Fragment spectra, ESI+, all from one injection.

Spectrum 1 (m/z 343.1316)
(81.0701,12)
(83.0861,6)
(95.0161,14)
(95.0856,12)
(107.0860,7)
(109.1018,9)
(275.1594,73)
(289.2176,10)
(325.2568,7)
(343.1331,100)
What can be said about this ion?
By mass alone: 109.1018 C8H13+, 107.0860 C8H11+, 95.0856 C7H11+, 83.0861 C6H11+, 81.0701 C6H9+. RT 593 s.

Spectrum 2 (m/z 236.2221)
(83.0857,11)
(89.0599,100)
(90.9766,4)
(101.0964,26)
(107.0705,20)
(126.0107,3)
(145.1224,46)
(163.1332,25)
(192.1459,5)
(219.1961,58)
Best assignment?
Likely 1-[2-(2-butoxyethoxy)ethoxy]butane, CCCCOCCOCCOCCCC (C12H26O3, [M+NH4]+). Confidence 0.80. RT 595 s.
Peak formulas, by exact mass: 83.0857 C6H11+ | 101.0964 C6H13O+ (*CCOCCCC) | 107.0705 C4H11O3+ | 163.1332 C8H19O3+ (*OCCOCCOCCCC) | 219.1961 C12H27O3+ (loss of NH3)
Ranked candidates for C12H26O3 [M+NH4]+: 1-[2-(2-butoxyethoxy)ethoxy]butane, CCCCOCCOCCOCCCC: 80% | something else: 20%

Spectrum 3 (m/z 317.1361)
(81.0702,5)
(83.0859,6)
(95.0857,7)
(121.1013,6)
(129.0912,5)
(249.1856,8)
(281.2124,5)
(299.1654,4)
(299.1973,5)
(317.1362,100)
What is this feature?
Ion formula probably C16H22NaO5+. This spectrum alone may not be enough to confirm it. Confidence 0.75. RT 552 s.
Peak formulas, by exact mass: 81.0702 C6H9+ | 83.0859 C6H11+ | 95.0857 C7H11+ | 121.1013 C9H13+ | 129.0912 C7H13O2+ | 317.1362 C16H22NaO5+ (precursor)

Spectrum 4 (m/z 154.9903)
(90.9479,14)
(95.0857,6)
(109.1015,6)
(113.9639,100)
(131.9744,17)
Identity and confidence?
Likely iron adduct ion: FeC4H7N2O+. Confidence 0.92. RT 533 s.

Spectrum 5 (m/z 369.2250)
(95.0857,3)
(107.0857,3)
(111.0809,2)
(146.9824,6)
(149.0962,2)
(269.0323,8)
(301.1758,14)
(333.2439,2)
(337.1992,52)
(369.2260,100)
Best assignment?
Ion formula probably C18H34NaO6+. This scan alone may not settle the call. Confidence 0.75. RT 597 s.
Peak formulas, by exact mass: 95.0857 C7H11+ | 107.0857 C8H11+ | 111.0809 C7H11O+ | 149.0962 C10H13O+ | 337.1992 C17H30NaO5+ (loss of CH4O) | 369.2260 C18H34NaO6+ (precursor)

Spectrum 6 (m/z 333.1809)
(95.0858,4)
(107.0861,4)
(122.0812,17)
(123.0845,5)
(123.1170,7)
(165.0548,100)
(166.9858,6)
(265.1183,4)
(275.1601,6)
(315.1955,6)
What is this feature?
[M+H]+ of C18H24N2O4; probably Isoxaben, CCC(C)(CC)c1cc(NC(=O)c2c(OC)cccc2OC)on1 or a near isomer. Confidence 0.78. RT 592 s.
Peak formulas, by exact mass: 95.0858 C7H11+ | 122.0812 C4H12NO3+ | 123.1170 C9H15+ | 165.0548 C9H9O3+ | 265.1183 C13H17N2O4+ (loss of C5H8)
Ranked candidates for C18H24N2O4 [M+H]+: Isoxaben, CCC(C)(CC)c1cc(NC(=O)c2c(OC)cccc2OC)on1: 17% | something else: 83%

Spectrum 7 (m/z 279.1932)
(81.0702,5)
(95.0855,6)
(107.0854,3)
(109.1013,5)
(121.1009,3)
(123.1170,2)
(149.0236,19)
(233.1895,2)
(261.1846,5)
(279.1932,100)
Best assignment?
By mass alone: 123.1170 C9H15+, 121.1009 C9H13+, 109.1013 C8H13+, 95.0855 C7H11+, 81.0702 C6H9+. Tentative formulas, best first: C15H28NaO3+ (70% of fragment height). RT 580 s.

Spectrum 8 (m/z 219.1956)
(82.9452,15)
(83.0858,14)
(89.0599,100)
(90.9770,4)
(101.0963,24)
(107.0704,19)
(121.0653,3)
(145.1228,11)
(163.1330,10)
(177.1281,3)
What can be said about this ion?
[M+H]+ of C12H26O3; a weak lead is 1-[2-(2-butoxyethoxy)ethoxy]butane, CCCCOCCOCCOCCCC or something close to it. Confidence 0.51. RT 595 s.
Peak formulas, by exact mass: 83.0858 C6H11+ | 101.0963 C6H13O+ | 107.0704 C4H11O3+ | 145.1228 C8H17O2+ (loss of C4H10O) | 163.1330 C8H19O3+ (loss of C4H8)

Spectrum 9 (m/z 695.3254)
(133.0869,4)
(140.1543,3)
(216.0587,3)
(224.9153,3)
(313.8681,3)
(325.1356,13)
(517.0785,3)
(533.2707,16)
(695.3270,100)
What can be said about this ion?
The ion is C33H52NaO14+. This ion alone may not settle the call. RT 557 s.

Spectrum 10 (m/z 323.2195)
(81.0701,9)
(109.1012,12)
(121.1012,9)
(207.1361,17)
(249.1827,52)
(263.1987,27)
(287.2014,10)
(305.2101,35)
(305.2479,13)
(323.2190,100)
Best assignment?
Mass differences fit H2O to 305.2101, C2H4O2 to 263.1987. By mass alone: 121.1012 C9H13+, 109.1012 C8H13+, 81.0701 C6H9+. Tentative formulas, best first: C17H32NaO4+ (70% of fragment height). RT 591 s.

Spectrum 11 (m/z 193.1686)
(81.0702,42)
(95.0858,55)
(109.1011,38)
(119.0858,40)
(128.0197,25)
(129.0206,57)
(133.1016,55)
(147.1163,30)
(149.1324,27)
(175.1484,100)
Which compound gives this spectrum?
By mass alone: 149.1324 C11H17+, 133.1016 C10H13+, 119.0858 C9H11+, 109.1011 C8H13+, 95.0858 C7H11+, 81.0702 C6H9+. RT 563 s.

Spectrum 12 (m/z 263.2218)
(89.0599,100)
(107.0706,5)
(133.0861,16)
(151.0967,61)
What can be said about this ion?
Likely 2-[2-(2-octoxyethoxy)ethoxy]ethanol, CCCCCCCCOCCOCCOCCO (C14H30O4, [M+H]+). Likely class: Organooxygen compounds. Confidence 0.77. RT 569 s.
Peak formulas, by exact mass: 107.0706 C4H11O3+ (*OCCOCCO) | 151.0967 C6H15O4+ (*OCCOCCOCCO)
Ranked candidates for C14H30O4 [M+H]+: 2-[2-(2-octoxyethoxy)ethoxy]ethanol, CCCCCCCCOCCOCCOCCO: 77% | 2-[2-[2-(2-ethylhexoxy)ethoxy]ethoxy]ethanol, CCCCC(CC)COCCOCCOCCO: 3% | something else: 20%

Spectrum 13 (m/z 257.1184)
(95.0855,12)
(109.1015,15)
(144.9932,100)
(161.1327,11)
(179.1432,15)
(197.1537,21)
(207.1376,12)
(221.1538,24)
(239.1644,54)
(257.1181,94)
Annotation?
Ion formula probably C11H22NaO3S+. Confidence 0.59. RT 526 s.
Peak formulas, by exact mass: 95.0855 C7H11+ | 109.1015 C8H13+ | 144.9932 C3H6NaO3S+ | 257.1181 C11H22NaO3S+ (precursor)

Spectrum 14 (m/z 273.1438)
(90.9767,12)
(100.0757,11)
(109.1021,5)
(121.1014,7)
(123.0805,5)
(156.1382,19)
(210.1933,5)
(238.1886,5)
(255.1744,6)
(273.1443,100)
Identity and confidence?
By mass alone: 156.1382 C9H18NO+, 123.0805 C8H11O+, 121.1014 C9H13+, 100.0757 C5H10NO+. RT 604 s.

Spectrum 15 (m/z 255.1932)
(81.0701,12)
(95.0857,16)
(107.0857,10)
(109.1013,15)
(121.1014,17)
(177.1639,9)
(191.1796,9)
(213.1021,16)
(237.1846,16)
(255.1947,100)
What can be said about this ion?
Ion C13H28NaO3+, likely [M+Na]+ of C13H28O3; structure open. This ion alone may not settle the call. Confidence 0.89. RT 601 s.
Peak formulas, by exact mass: 81.0701 C6H9+ | 95.0857 C7H11+ | 107.0857 C8H11+ | 109.1013 C8H13+ | 121.1014 C9H13+ | 177.1639 C13H21+ (loss of H7NaO3) | 255.1947 C13H28NaO3+ (precursor)

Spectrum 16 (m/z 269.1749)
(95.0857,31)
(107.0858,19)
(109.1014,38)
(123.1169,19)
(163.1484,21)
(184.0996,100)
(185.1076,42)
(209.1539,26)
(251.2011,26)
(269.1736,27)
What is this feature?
The ion is C15H25O4+. Confidence 0.99. RT 571 s.
Peak formulas, by exact mass: 95.0857 C7H11+ | 107.0858 C8H11+ | 109.1014 C8H13+ | 123.1169 C9H15+ | 163.1484 C12H19+ | 209.1539 C13H21O2+ (loss of C2H4O2) | 269.1736 C15H25O4+ (precursor)

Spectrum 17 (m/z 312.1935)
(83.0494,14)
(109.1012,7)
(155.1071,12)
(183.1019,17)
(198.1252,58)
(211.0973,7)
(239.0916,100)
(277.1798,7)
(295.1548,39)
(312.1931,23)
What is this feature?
By mass alone: 155.1071 C9H15O2+, 109.1012 C8H13+, 83.0494 C5H7O+. RT 562 s.

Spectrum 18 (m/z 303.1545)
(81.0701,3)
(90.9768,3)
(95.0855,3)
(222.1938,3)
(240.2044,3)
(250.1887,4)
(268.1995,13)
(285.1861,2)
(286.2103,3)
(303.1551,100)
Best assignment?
By mass alone: 95.0855 C7H11+, 81.0701 C6H9+. RT 558 s.

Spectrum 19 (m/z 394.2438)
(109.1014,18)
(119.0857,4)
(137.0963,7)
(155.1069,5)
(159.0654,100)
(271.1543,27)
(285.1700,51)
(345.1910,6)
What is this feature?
Ion formula probably C18H36NO8+. This spectrum alone may not be enough to confirm it. Confidence 0.61. RT 584 s.
Peak formulas, by exact mass: 109.1014 C8H13+ | 119.0857 C9H11+ | 137.0963 C9H13O+ | 155.1069 C9H15O2+ | 159.0654 C7H11O4+ | 285.1700 C15H25O5+ | 345.1910 C17H29O7+ (loss of CH7NO)

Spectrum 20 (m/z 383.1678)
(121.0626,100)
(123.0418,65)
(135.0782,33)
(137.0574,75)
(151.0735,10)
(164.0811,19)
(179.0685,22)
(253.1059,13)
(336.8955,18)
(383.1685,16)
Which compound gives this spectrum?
Ion C17H28NaO8+, likely [M+Na]+ of C17H28O8; structure open. Confidence 0.85. RT 587 s.
Peak formulas, by exact mass: 121.0626 C6H10NaO+ | 123.0418 C5H8NaO2+ | 135.0782 C7H12NaO+ | 137.0574 C6H10NaO2+ | 151.0735 C7H12NaO2+ | 179.0685 C8H12NaO3+ | 253.1059 C11H18NaO5+ | 383.1685 C17H28NaO8+ (precursor)

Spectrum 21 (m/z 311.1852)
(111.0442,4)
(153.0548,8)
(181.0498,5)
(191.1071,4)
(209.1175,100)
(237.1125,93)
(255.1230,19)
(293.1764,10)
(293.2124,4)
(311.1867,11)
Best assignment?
Ion C17H27O5+, likely [M+H]+ of C17H26O5; structure open. Confidence 0.83. RT 551 s.
Peak formulas, by exact mass: 111.0442 C6H7O2+ | 153.0548 C8H9O3+ | 181.0498 C9H9O4+ | 191.1071 C12H15O2+ | 209.1175 C12H17O3+ | 237.1125 C13H17O4+ (loss of C4H10O) | 255.1230 C13H19O5+ (loss of C4H8) | 311.1867 C17H27O5+ (precursor)

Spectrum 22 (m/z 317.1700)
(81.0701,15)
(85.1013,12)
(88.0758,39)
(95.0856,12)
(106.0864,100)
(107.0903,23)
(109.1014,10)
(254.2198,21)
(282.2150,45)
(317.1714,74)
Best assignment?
Ion formula probably C14H25N2O6+. Confidence 0.72. RT 582 s.
Peak formulas, by exact mass: 81.0701 C6H9+ | 85.1013 C6H13+ | 88.0758 C4H10NO+ | 95.0856 C7H11+ | 106.0864 C4H12NO2+ | 109.1014 C8H13+ | 317.1714 C14H25N2O6+ (precursor)

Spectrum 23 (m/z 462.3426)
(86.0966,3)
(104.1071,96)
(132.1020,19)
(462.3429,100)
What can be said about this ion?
[M+H]+ of C24H47NO7; a weak lead is LDGCC 14:0, CCCCCCCCCCCCCC(=O)OCC(O)COC(OCC[N+](C)(C)C)C(=O)[O-] or something close to it. Confidence 0.63. RT 592 s.
Peak formulas, by exact mass: 104.1071 C5H14NO+ | 132.1020 C6H14NO2+ | 462.3429 C24H48NO7+ (precursor)
Ranked candidates for C24H47NO7 [M+H]+: LDGCC 14:0, CCCCCCCCCCCCCC(=O)OCC(O)COC(OCC[N+](C)(C)C)C(=O)[O-]: 63% | something else: 37%

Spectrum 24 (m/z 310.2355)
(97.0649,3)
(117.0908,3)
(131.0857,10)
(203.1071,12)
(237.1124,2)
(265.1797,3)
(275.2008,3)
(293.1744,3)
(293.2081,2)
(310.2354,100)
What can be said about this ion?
Ion formula probably C16H33NNaO3+. This ion alone may not settle the call. RT 589 s.

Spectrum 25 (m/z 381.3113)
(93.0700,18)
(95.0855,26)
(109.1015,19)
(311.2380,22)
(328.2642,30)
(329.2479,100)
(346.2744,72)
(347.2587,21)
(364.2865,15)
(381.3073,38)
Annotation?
Ion formula probably C22H41N2O3+. This spectrum alone may not be enough to confirm it. Confidence 0.64. RT 552 s.
Peak formulas, by exact mass: 93.0700 C7H9+ | 95.0855 C7H11+ | 109.1015 C8H13+ | 328.2642 C22H34NO+ (loss of 2 H2O + NH3) | 346.2744 C22H36NO2+ (loss of H2O + NH3) | 381.3073 C22H41N2O3+ (precursor)

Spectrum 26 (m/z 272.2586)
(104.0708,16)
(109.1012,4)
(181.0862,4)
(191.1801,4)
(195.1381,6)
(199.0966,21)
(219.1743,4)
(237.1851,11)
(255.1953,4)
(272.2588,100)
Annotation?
Ion C16H34NO2+, likely [M+H]+ of C16H33NO2; structure open. RT 547 s.

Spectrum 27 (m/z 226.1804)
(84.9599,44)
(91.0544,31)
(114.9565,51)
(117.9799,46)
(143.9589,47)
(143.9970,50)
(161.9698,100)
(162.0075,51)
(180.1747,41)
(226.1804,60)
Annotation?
Ion formula probably C13H24NO2+. Some main peaks are unassigned, so the spectrum may be mixed. RT 548 s.

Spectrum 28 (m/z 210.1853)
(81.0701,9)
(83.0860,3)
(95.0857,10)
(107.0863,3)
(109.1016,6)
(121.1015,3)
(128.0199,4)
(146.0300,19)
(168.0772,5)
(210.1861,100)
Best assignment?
The ion is C13H24NO+. Confidence 0.99. RT 546 s.
Peak formulas, by exact mass: 81.0701 C6H9+ | 83.0860 C6H11+ | 95.0857 C7H11+ | 107.0863 C8H11+ | 109.1016 C8H13+ | 121.1015 C9H13+ (loss of C4H11NO) | 210.1861 C13H24NO+ (precursor)

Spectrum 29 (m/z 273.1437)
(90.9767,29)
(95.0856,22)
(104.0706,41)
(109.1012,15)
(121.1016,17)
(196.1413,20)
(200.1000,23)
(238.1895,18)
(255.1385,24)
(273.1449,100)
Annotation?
By mass alone: 121.1016 C9H13+, 109.1012 C8H13+, 104.0706 C4H10NO2+, 95.0856 C7H11+. RT 547 s.

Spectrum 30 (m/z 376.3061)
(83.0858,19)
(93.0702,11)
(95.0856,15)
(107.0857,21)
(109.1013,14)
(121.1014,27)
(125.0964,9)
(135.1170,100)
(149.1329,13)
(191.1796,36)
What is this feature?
Ion C20H42NO5+, likely [M+NH4]+ of C20H38O5; structure open. Confidence 0.87. RT 583 s.
Peak formulas, by exact mass: 83.0858 C6H11+ | 93.0702 C7H9+ | 95.0856 C7H11+ | 107.0857 C8H11+ | 109.1013 C8H13+ | 121.1014 C9H13+ | 125.0964 C8H13O+ | 135.1170 C10H15+ | 149.1329 C11H17+ | 191.1796 C14H23+

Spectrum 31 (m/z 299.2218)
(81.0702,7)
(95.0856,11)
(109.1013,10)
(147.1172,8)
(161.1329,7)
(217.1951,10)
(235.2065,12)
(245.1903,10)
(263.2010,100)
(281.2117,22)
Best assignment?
The ion is C17H31O4+. Confidence 1.00. RT 593 s.
Peak formulas, by exact mass: 81.0702 C6H9+ | 95.0856 C7H11+ | 109.1013 C8H13+ | 147.1172 C11H15+ | 161.1329 C12H17+ | 217.1951 C16H25+ (loss of CH6O4) | 235.2065 C16H27O+ (loss of CH2O2 + H2O) | 245.1903 C17H25O+ (loss of 3 H2O) | 263.2010 C17H27O2+ (loss of 2 H2O) | 281.2117 C17H29O3+ (loss of H2O)

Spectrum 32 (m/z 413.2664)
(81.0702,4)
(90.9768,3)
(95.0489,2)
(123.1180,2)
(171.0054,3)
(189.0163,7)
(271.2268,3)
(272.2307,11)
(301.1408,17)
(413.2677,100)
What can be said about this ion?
[M+Na]+ of C24H38O4; a weak lead is Dioctyl Phthalate, CCCCCCCCOC(=O)c1ccccc1C(=O)OCCCCCCCC or something close to it. Confidence 0.61. RT 538 s.
Peak formulas, by exact mass: 81.0702 C6H9+ | 95.0489 C6H7O+ | 189.0163 C8H6NaO4+ | 271.2268 C16H31O3+ | 301.1408 C16H22NaO4+ | 413.2677 C24H38NaO4+ (precursor)
Ranked candidates for C24H38O4 [M+Na]+: Dioctyl Phthalate, CCCCCCCCOC(=O)c1ccccc1C(=O)OCCCCCCCC: 61% | Diisooctyl phthalate, CC(C)CCCCCOC(=O)c1ccccc1C(=O)OCCCCCC(C)C: 7% | something else: 32%

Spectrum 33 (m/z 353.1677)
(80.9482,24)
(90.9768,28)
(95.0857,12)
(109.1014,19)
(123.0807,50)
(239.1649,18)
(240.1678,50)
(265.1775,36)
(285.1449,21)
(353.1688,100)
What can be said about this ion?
By mass alone: 123.0807 C8H11O+, 109.1014 C8H13+, 95.0857 C7H11+. RT 599 s.

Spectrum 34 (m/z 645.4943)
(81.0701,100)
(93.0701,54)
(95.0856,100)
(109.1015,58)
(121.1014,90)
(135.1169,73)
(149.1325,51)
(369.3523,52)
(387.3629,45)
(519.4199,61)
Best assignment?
Ion formula probably C36H69O9+. This ion alone may not settle the call. Confidence 0.68. RT 518 s.
Peak formulas, by exact mass: 81.0701 C6H9+ | 93.0701 C7H9+ | 95.0856 C7H11+ | 109.1015 C8H13+ | 121.1014 C9H13+ | 135.1169 C10H15+ | 149.1325 C11H17+

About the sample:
Source given for the study: environmental samples
MS platform: Q Exactive
Sample metadata: material: surface seawater dissolved organic matter; setting: pier surface seawater; extract: solid phase extraction (PPL)
Study: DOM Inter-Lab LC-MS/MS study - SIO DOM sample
